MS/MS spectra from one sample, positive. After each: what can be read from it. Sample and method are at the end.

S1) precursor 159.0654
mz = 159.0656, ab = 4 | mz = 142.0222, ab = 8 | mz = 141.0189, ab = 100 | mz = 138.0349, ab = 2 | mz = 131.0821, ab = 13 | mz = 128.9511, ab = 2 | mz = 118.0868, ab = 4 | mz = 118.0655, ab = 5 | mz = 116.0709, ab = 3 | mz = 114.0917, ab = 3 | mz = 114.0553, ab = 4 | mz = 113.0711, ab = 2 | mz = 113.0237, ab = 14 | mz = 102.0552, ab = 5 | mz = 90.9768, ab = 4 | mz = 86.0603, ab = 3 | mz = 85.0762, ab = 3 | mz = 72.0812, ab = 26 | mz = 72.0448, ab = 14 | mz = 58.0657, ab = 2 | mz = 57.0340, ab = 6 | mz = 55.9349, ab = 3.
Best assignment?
Ion formula C7H11O4+; adduct and structure open. Possibly formed in the source. Much of the strong signal is not assigned to this ion. Retention time: 164 s.

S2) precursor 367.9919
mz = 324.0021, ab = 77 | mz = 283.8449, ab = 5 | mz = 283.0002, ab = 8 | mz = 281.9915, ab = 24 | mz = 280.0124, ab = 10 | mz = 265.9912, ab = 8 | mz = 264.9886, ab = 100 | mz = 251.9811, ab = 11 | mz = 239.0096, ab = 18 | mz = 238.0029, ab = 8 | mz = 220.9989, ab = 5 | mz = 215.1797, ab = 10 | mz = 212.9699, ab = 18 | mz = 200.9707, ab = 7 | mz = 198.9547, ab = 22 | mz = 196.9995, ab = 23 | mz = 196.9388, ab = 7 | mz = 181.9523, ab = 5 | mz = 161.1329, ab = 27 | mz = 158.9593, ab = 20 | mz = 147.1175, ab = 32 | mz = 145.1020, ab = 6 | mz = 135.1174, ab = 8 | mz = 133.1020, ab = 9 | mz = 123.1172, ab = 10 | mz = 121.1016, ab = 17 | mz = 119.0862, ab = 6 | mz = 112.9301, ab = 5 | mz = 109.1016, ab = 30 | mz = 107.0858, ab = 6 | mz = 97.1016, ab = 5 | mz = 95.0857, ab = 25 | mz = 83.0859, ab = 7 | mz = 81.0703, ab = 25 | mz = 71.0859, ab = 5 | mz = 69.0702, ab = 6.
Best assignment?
Probably not a sample metabolite as such: iron adduct ion, FeC9H14NO11+. This scan alone may not settle the call. Retention time: 167 s.

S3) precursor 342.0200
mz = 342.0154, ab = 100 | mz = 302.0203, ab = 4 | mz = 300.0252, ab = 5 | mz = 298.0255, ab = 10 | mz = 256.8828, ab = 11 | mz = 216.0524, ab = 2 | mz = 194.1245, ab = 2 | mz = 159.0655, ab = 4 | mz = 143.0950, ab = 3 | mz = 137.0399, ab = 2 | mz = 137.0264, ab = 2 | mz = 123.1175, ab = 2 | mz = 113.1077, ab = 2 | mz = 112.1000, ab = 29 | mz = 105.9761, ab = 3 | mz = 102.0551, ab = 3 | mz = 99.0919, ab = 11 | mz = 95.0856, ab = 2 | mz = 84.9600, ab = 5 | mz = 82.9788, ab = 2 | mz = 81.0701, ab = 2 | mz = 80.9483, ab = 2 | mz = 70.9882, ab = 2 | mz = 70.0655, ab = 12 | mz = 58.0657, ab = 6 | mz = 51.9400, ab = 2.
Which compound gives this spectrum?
Small ions: 123.1175 C9H15+, 113.1077 C6H13N2+, 102.0551 C4H8NO2+, 99.0919 C5H11N2+, 95.0856 C7H11+, 81.0701 C6H9+, 70.0655 C4H8N+, 58.0657 C3H8N+. Retention time: 167 s.

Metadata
Species: Mus musculus
MS platform: Q Exactive
Preparation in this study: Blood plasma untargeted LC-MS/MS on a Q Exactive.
Sample metadata: material: blood plasma; time: 10 weeks
Study: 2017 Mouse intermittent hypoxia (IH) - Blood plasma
